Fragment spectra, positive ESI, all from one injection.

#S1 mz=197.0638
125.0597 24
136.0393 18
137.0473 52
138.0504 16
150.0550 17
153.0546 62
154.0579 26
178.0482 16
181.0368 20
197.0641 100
C9H10NO4+; most likely C9H9NO4 as [M+H]+. No structure assigned. The selected precursor is its M+1 isotope peak. It comes off at 2.0 min.

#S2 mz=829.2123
185.0420 59 C6H10NaO5+
186.0459 4
191.0552 14 C7H11O6+
203.0525 15 C6H12NaO6+
218.0416 3
231.0475 33 C7H12NaO7+
232.0512 3
409.0975 3
426.1006 100
427.1037 21
Tentative composition C32H42N2NaO22+. It comes off at 2.0 min.

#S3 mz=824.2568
153.0546 4
181.0370 12 C8H7NO4+•
196.0603 60 C9H10NO4+
197.0638 7
224.0242 3
224.0554 100 C10H10NO5+
225.0592 14
242.0658 57 C10H12NO6+
243.0693 7
315.0488 8 C16H11O7+
Tentative composition C32H46N3O22+. This ion alone may not settle the call. It comes off at 2.0 min.

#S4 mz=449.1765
110.0600 13 C6H8NO+
138.0549 51 C7H8NO2+
163.0390 53 C9H7O3+
166.0499 100 C8H8NO3+
177.0571 8
194.0451 13 C9H8NO4+
196.0604 31 C9H10NO4+
224.0553 55 C10H10NO5+
242.0656 14 C10H12NO6+
287.1505 12 C14H23O6+
C18H29N2O11+; most likely C18H25NO11 as [M+NH4]+. No structure assigned. A better scan would help confirm this. It comes off at 2.1 min.

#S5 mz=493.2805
98.0964 11 C6H12N+
100.0757 8 C5H10NO+
119.0493 10 C8H7O+
155.1179 20 C8H15N2O+
214.1913 7 C11H24N3O+
229.2023 10 C11H25N4O+
251.0703 15 C16H11O3+
265.0857 33 C17H13O3+
266.0889 7
493.2809 100 precursor
Tentatively O=C1CC2NCCCNCCCCN(CCCN1)C(=O)C1c3c(cccc32)OC1c1ccc(O)cc1 or a related isomer (C28H36N4O4, [M+H]+). It comes off at 2.1 min.
Possible structures for C28H36N4O4 [M+H]+ (probability): O=C1C2c3cc(ccc3OC2c2ccc(O)cc2)C2CC(O)=NCCCN1CCCCNCCCN2, p=27%; O=C1CC2NCCCNCCCCN(CCCN1)C(=O)C=Cc1ccc(O)c(c1)Oc1ccc2cc1, p=15%; O=C1CC2NCCCNCCCCN(CCCN1)C(=O)C1c3c(cccc32)OC1c1ccc(O)cc1, p=14%; something else, p=44%

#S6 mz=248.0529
81.0337 30 C5H5O+
84.9598 57
85.0285 48 C4H5O2+
97.0284 44 C5H5O2+
109.0286 28 C6H5O2+
124.0870 40
127.0390 45 C6H7O3+
136.1121 34
160.0374 29 C7H7NNaO2+ loss of C3H4O3
248.0528 100 precursor
C10H11NNaO5+; most likely C10H11NO5 as [M+Na]+. No structure assigned. A better scan would help confirm this. It comes off at 2.1 min.

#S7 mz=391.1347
85.0285 7 C4H5O2+
105.0335 8 C7H5O+
110.0601 5 C6H8NO+
138.0552 5 C7H8NO2+
149.0234 35 C8H5O3+
166.0499 96 C8H8NO3+
167.0535 9
194.0448 100 C9H8NO4+
195.0482 13
212.0553 24 C9H10NO5+
Likely DIMBOA + O-Hex, COc1ccc2c(c1)OC(OC1OC(CO)C(O)C(O)C1O)C(=O)N2O or a close isomer (C15H19NO10, [M+NH4]+). It comes off at 2.1 min.
Possible structures for C15H19NO10 [M+NH4]+ (probability): DIMBOA + O-Hex, COc1ccc2c(c1)OC(OC1OC(CO)C(O)C(O)C1O)C(=O)N2O, p=89%; something else, p=11%

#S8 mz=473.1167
85.0292 10 C4H5O2+
147.0443 21 C9H7O2+
163.0391 17 C9H7O3+
166.0499 14 C8H8NO3+
193.0476 20 C8H10NaO4+
225.0770 23 C11H13O5+
248.0529 100 C10H11NNaO5+
249.0564 14
270.0331 10
311.1457 52
Tentative composition C20H22N2NaO10+. This ion alone may not settle the call. It comes off at 2.1 min.

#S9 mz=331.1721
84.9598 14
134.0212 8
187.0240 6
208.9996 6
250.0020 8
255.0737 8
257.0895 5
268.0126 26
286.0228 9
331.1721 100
No formula scored well. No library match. It comes off at 2.1 min.

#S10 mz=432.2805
87.0449 6 C4H7O2+
89.0597 100 C4H9O2+
90.0631 6
133.0859 74 C6H13O3+
134.0893 7
177.1120 22 C8H17O4+
194.0447 19
236.0551 15
415.2543 21 C18H39O10+ loss of NH3
416.2629 6
[M+NH4]+ of C18H38O10, probably Nonaethylene glycol, OCCOCCOCCOCCOCCOCCOCCOCCOCCO. It comes off at 2.1 min.
Possible structures for C18H38O10 [M+NH4]+ (probability): Nonaethylene glycol, OCCOCCOCCOCCOCCOCCOCCOCCOCCO, p=84%; something else, p=16%

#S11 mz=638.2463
121.0647 10 C8H9O+
145.0286 12 C9H5O2+
147.0441 7 C9H7O2+
166.0520 5
177.0546 100 C10H9O3+
178.0582 11
209.9884 6 C4H4NO9+
314.1379 94 C18H20NO4+
315.1411 25
476.1899 11 C24H30NO9+
Tentative composition C30H40NO14+. It comes off at 2.1 min.

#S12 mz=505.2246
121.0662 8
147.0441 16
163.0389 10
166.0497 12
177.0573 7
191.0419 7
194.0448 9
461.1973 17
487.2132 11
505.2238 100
Losses from the precursor: H2O to 487.2132. Candidate ion formulas, none certain: C25H31F2N4O5+, score 0.18. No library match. It comes off at 2.1 min.

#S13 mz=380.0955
96.0182 55
97.0260 54 C3H6NaO2+
113.0209 60 C3H6NaO3+
125.0209 47 C4H6NaO3+
141.0521 55 C5H10NaO3+
157.0472 64 C5H10NaO4+
169.0471 86 C6H10NaO4+
186.0498 51
349.0768 100 C14H16NNaO8+•
380.0952 72 precursor
C15H19NNaO9+; most likely C15H19NO9 as [M+Na]+. No structure assigned. It comes off at 2.1 min.
Possible structures for C15H19NO9 [M+Na]+ (probability): CON1C(=O)C(OC2OC(CO)C(O)C(O)C2O)Oc2ccccc21, p=45%; something else, p=55%

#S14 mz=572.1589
113.0209 32 C3H6NaO3+
141.0521 30 C5H10NaO3+
169.0471 37 C6H10NaO4+
185.0419 45 C6H10NaO5+
201.0368 72 C6H10NaO6+
202.0442 32
259.0784 30 C9H16NaO7+
331.0995 34 C12H20NaO9+
347.0948 100 C12H20NaO10+
541.1396 88 C21H28NNaO14+•
Tentative composition C22H31NNaO15+. It comes off at 2.1 min.

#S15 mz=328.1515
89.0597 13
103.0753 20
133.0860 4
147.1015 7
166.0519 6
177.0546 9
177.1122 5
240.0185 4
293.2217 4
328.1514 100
By mass alone: 89.0597 C4H9O2+. Often a marker: 89.0597 (polyethylene glycol unit); isomers are possible. No formula scored well. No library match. It comes off at 2.1 min.

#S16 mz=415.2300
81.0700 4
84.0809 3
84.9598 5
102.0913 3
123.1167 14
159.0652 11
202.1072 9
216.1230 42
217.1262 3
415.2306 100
By mass alone: 123.1167 C9H15+, 84.0809 C5H10N+, 81.0700 C6H9+. No formula scored well. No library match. It comes off at 2.2 min.

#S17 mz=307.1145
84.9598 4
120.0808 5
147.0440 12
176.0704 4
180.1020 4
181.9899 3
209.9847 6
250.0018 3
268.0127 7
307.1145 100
No formula scored well. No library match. It comes off at 2.2 min.

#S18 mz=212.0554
95.0491 19 C6H7O+
110.0600 33 C6H8NO+
122.0600 11 C7H8NO+ loss of C2H2O4
123.0440 13 C7H7O2+ loss of C2H3NO3
138.0549 14 C7H8NO2+ loss of C2H2O3
151.0263 7
166.0498 100 C8H8NO3+ loss of CH2O2
167.0533 12
194.0447 72 C9H8NO4+ loss of H2O
195.0482 10
[M+H]+ of C9H9NO5, probably DIMBOA, COc1ccc2c(c1)OC(O)C(=O)N2O. Likely class: Benzoxazines. It comes off at 2.2 min.
Possible structures for C9H9NO5 [M+H]+ (probability): DIMBOA, COc1ccc2c(c1)OC(O)C(=O)N2O, p=80%; something else, p=20%

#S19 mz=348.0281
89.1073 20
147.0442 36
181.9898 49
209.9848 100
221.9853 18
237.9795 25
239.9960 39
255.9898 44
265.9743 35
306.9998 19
By mass alone: 89.1073 C4H13N2+. No formula scored well. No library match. It comes off at 2.2 min.

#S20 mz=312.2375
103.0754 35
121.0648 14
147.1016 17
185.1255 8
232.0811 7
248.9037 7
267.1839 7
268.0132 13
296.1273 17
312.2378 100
Tentative composition C14H34NO6+. This spectrum alone may not be enough to confirm it. It comes off at 2.2 min.

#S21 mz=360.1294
85.0285 82 C4H5O2+
97.0285 54 C5H5O2+
99.0441 18 C5H7O2+
105.0183 40 C3H5O4+
109.0285 31 C6H5O2+
127.0390 100 C6H7O3+
145.0496 54 C6H9O4+
145.1012 26 C11H13+
159.0289 34 C6H7O5+
231.0500 20 C9H11O7+
Likely O=C(O)CC(=O)OCC1OC(Oc2ccccc2)C(O)C(O)C1O or a close isomer (C15H18O9, [M+NH4]+). It comes off at 2.2 min.
Possible structures for C15H18O9 [M+NH4]+ (probability): O=C(O)CC(=O)OCC1OC(Oc2ccccc2)C(O)C(O)C1O, p=72%; something else, p=28%

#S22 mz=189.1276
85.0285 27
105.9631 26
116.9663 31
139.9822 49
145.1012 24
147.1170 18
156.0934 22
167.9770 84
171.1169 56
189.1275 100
Tentative composition C13H17O+. It comes off at 2.2 min.

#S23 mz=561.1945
95.0114 3 C3H4NaO2+
113.0209 5 C3H6NaO3+
147.0446 2 C9H7O2+
163.0405 1
185.0422 7 C6H10NaO5+
201.0401 4 C8H9O6+
202.0598 10 C10H11NaO3+•
203.0554 10 C8H11O6+
351.1272 4
561.1947 100 precursor
Tentatively COc1cc(C(OC2OC(CO)C(O)C(O)C2O)C(CO)Oc2ccc(C=CCO)cc2OC)ccc1O or a related isomer (C26H34O12, [M+Na]+). Likely class: Organooxygen compounds. It comes off at 2.2 min.
Possible structures for C26H34O12 [M+Na]+ (probability): COc1cc(C(OC2OC(CO)C(O)C(O)C2O)C(CO)Oc2ccc(C=CCO)cc2OC)ccc1O, p=23%; COc1ccc(C(OC2OC(CO)C(O)C(O)C2O)C(CO)Oc2ccc(C=CCO)cc2OC)cc1O, p=10%; Citrusin A, COc1cc(C=CCO)ccc1OC(CO)C(O)c1ccc(OC2OC(CO)C(O)C(O)C2O)c(OC)c1, p=6%; COc1cc(C(O)C(COC2OC(CO)C(O)C(O)C2O)Oc2ccc(C=CCO)cc2OC)ccc1O, p=5%; something else, p=56%

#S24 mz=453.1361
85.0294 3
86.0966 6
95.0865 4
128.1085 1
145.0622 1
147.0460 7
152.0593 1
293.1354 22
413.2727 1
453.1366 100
By mass alone: 95.0865 C7H11+, 86.0966 C5H12N+, 85.0294 C4H5O2+. Often a marker: 86.0966 (leucine or isoleucine immonium); isomers are possible. No formula scored well. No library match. It comes off at 2.2 min.

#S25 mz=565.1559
295.0595 46 C17H11O5+
307.0595 35 C18H11O5+
325.0705 70 C18H13O6+
337.0701 48 C19H13O6+
349.0709 60
379.0814 100
391.0814 66
409.0919 78
427.1028 77 C22H19O9+
511.1236 47 C26H23O11+ loss of 3 H2O
Composition C26H29O14+; not identified further. Likely class: Flavonoids. It comes off at 2.2 min.

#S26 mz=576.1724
85.0286 11 C4H5O2+
86.0602 17 C4H8NO+
299.0542 17 C16H11O6+
314.0654 100 C16H12NO6+
315.0702 21
327.0492 10 C17H11O7+
329.0659 14 C17H13O7+
368.0768 21 C19H14NO7+
369.0796 6
430.1133 19 C21H20NO9+
Tentative composition C27H30NO13+. A better scan would help confirm this. It comes off at 2.3 min.

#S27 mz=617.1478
183.1487 9
209.0809 22 C11H13O4+
245.1496 14
351.0536 10
435.0679 9 C21H16NaO9+
453.0792 58 C21H18NaO10+
454.0808 15
471.0900 56 C21H20NaO11+
472.0924 19
617.1477 100 precursor
Likely 2''-O-rhamnosylisoorietin, CC1OC(OC2C(c3c(O)cc4oc(-c5ccc(O)c(O)c5)cc(=O)c4c3O)OC(CO)C(O)C2O)C(O)C(O)C1O or a close isomer (C27H30O15, [M+Na]+). It comes off at 2.3 min.

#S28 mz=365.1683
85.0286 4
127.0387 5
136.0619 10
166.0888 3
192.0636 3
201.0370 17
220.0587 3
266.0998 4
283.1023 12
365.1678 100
By mass alone: 85.0286 C4H5O2+. No formula scored well. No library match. It comes off at 2.3 min.

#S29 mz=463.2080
85.0294 4 C4H5O2+
121.0649 12 C8H9O+
147.0442 90 C9H7O2+
148.0475 11
163.0389 4 C9H7O3+
284.0841 3
284.0979 5
284.1278 100 C17H18NO3+
285.1313 22
446.1947 4
Tentatively O=C(C=Cc1ccc(OC2OC(CO)C(O)C(O)C2O)cc1)NCCc1ccc(O)cc1 or a related isomer (C23H27NO8, [M+NH4]+). It comes off at 2.3 min.
Possible structures for C23H27NO8 [M+NH4]+ (probability): O=C(C=Cc1ccc(O)cc1)NCCc1ccc(OC2OC(CO)C(O)C(O)C2O)cc1, p=21%; O=C(C=Cc1ccc(OC2OC(CO)C(O)C(O)C2O)cc1)NCCc1ccc(O)cc1, p=20%; something else, p=59%

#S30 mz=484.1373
85.0292 5 C4H5O2+
139.0629 100 C7H9NO2+•
140.0677 17
147.0441 22 C9H7O2+
163.0413 15
166.0520 11
177.1299 10
194.0465 5
269.1741 26
484.1365 94 precursor
Tentatively O=C(C=Cc1ccc(OC2OC(CO)C(O)C(O)C2O)cc1)NCCc1ccc(O)cc1 or a related isomer (C23H27NO8, [M+K]+). Likely class: Organooxygen compounds. This ion alone may not settle the call. It comes off at 2.3 min.

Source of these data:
Source: Zea mays
MS platform: Q-Exactive
Preparation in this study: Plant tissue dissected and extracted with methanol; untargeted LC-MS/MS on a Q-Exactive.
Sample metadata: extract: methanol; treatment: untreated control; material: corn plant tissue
Title: Corn-Bacillus Interaction V
Tags: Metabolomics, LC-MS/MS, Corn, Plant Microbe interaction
